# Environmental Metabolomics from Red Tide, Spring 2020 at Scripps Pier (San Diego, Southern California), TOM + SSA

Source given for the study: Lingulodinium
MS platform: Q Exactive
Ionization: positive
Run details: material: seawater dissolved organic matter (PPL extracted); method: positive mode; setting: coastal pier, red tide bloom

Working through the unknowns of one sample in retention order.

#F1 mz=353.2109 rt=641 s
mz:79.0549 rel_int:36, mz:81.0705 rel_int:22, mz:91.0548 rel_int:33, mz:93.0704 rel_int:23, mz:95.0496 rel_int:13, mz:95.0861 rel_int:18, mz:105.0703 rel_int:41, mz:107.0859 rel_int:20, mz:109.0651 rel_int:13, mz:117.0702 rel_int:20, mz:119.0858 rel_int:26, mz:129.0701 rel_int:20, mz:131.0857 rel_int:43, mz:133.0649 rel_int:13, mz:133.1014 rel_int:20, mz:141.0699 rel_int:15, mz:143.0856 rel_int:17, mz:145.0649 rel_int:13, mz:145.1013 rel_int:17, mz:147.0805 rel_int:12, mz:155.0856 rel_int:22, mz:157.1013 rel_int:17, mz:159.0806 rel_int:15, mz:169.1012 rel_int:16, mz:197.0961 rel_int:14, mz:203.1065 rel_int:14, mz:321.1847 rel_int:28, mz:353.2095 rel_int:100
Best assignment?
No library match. No confident formula. Mass differences fit CH4O to 321.1847. Low-mass fragments fit 169.1012 C13H13+, 157.1013 C12H13+, 155.0856 C12H11+, 145.1013 C11H13+, 143.0856 C11H11+, 141.0699 C11H9+, 133.1014 C10H13+, 131.0857 C10H11+, 129.0701 C10H9+, 119.0858 C9H11+, 117.0702 C9H9+, 109.0651 C7H9O+, 107.0859 C8H11+, 105.0703 C8H9+, 95.0861 C7H11+, 95.0496 C6H7O+, 93.0704 C7H9+, 91.0548 C7H7+.

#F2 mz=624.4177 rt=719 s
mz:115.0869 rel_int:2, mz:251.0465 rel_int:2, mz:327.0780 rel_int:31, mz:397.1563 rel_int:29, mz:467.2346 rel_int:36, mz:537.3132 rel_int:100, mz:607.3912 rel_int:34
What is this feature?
C38H59NO4P+; most likely C38H55O4P as [M+NH4]+. No structure assigned. Confidence 0.78.
Fragment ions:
  327.0780: C18H16O4P+
  397.1563: C23H26O4P+
  467.2346: C28H36O4P+ (C10H23N lost)
  537.3132: C33H46O4P+ (C5H13N lost)
  607.3912: C38H56O4P+ (NH3 lost)
Chance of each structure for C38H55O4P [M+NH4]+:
  CCC(C)(C)c1ccc(OP(=O)(Oc2ccccc2)Oc2ccc(C(C)(C)CC)cc2C(C)(C)CC)c(C(C)(C)CC)c1 (in silico), p=12%
  CCC(C)(C)c1ccc(OP(=O)(Oc2ccc(C(C)(C)CC)cc2)Oc2ccc(C(C)(C)CC)cc2C(C)(C)CC)cc1 (in silico), p=3%
  other, p=85%

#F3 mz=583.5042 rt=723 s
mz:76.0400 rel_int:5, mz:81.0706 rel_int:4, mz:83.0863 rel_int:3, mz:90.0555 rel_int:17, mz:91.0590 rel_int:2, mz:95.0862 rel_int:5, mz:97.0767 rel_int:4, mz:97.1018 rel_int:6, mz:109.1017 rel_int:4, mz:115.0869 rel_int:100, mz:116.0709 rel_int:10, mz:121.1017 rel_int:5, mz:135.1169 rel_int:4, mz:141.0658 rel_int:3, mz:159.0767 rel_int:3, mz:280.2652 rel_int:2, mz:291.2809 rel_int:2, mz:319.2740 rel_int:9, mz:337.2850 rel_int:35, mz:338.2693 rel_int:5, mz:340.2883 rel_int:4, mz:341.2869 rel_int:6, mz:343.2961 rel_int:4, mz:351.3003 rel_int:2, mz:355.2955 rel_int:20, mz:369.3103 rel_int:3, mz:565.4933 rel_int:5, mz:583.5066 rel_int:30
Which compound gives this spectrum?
C34H67N2O5+; most likely C34H66N2O5 as [M+H]+. No structure assigned. Confidence 0.96.
Fragment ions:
  76.0400: C2H6NO2+
  81.0706: C6H9+
  90.0555: C3H8NO2+
  95.0862: C7H11+
  97.1018: C7H13+
  109.1017: C8H13+
  115.0869: C5H11N2O+
  116.0709: C5H10NO2+
  121.1017: C9H13+
  319.2740: C20H35N2O+
  337.2850: C20H37N2O2+
  338.2693: C20H36NO3+
  355.2955: C20H39N2O3+
  565.4933: C34H65N2O4+ (H2O lost)
  583.5066: precursor
Chance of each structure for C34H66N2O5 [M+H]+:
  CCCCCCCCCCCCCC(=O)OC(CCCCCCCCCCCC)CC(=O)NC(CCCN)C(=O)O (in silico), p=8%
  5-amino-2-(8-tridecanoyloxyhexadecanoylamino)pentanoic acid, CCCCCCCCCCCCC(=O)OC(CCCCCCCC)CCCCCCC(=O)NC(CCCN)C(=O)O, p=4%
  5-amino-2-(9-dodecanoyloxyheptadecanoylamino)pentanoic acid, CCCCCCCCCCCC(=O)OC(CCCCCCCC)CCCCCCCC(=O)NC(CCCN)C(=O)O, p=4%
  other, p=84%

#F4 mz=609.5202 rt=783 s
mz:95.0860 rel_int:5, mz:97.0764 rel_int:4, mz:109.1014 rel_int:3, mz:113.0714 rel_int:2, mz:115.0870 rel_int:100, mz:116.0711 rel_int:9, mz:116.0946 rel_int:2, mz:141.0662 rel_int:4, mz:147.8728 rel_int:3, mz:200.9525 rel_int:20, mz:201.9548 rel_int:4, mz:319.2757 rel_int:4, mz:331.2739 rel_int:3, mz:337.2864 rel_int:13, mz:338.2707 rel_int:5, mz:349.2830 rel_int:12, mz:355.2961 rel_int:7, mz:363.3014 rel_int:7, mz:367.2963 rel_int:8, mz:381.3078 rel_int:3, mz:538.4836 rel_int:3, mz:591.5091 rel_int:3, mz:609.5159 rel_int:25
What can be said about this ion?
C36H69N2O5+; most likely C36H68N2O5 as [M+H]+. No structure assigned. Confidence 1.00.
Fragment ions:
  95.0860: C7H11+
  115.0870: C5H11N2O+
  116.0711: C5H10NO2+
  337.2864: C20H37N2O2+
  355.2961: C20H39N2O3+
  363.3014: C22H39N2O2+
  367.2963: C21H39N2O3+
  609.5159: precursor
Chance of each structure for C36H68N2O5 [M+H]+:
  CCCCCCC=CC(CCCCCCC(=O)NC(CCCN)C(=O)O)OC(=O)CCCCCCCCCCCCCC, p=30%
  CCCCCCC=CCCCCCCCC(=O)OC(CCCCCCC)CCCCCCC(=O)NC(CCCN)C(=O)O, p=25%
  other, p=45%

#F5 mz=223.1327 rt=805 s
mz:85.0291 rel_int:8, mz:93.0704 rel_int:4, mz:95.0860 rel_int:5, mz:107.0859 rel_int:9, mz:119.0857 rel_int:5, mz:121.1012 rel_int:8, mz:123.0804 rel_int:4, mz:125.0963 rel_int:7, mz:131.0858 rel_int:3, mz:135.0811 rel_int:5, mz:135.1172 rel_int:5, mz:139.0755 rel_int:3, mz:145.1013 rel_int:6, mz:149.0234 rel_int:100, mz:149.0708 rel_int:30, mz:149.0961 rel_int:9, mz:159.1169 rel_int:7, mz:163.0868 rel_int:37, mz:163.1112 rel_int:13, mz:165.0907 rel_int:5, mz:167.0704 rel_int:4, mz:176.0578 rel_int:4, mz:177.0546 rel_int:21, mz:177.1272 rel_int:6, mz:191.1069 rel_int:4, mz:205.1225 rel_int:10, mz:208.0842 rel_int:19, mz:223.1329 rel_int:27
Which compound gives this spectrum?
C13H19O3+; most likely C13H18O3 as [M+H]+. No structure assigned. Some main peaks are unassigned, so the spectrum may be mixed.

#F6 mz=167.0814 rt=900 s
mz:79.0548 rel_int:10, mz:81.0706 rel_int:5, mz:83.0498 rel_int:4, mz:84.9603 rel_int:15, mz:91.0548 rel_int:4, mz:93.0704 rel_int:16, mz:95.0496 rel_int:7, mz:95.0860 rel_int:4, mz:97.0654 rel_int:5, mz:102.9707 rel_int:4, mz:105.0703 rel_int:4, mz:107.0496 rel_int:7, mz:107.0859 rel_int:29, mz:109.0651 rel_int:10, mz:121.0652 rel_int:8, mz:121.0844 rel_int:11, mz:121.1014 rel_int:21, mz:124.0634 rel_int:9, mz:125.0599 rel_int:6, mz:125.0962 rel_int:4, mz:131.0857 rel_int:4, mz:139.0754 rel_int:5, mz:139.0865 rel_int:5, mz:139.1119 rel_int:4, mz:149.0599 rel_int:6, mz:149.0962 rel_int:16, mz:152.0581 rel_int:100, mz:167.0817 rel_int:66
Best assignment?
C8H11N2O2+; most likely C8H10N2O2 as [M+H]+. No structure assigned. Confidence 0.84.
Fragment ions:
  79.0548: C6H7+ (C2H4N2O2 lost)
  81.0706: C6H9+ (C2H2N2O2 lost)
  83.0498: C5H7O+ (C3H4N2O lost)
  91.0548: C7H7+ (CH4N2O2 lost)
  93.0704: C7H9+ (CH2N2O2 lost)
  95.0496: C6H7O+ (C2H4N2O lost)
  97.0654: C6H9O+ (C2H2N2O lost)
  107.0496: C7H7O+ (CH4N2O lost)
  109.0651: C7H9O+ (CH2N2O lost)
  125.0599: C7H9O2+ (CH2N2 lost)
  139.0865: C7H11N2O+ (CO lost)
  152.0581: C7H8N2O2+•
  167.0817: precursor
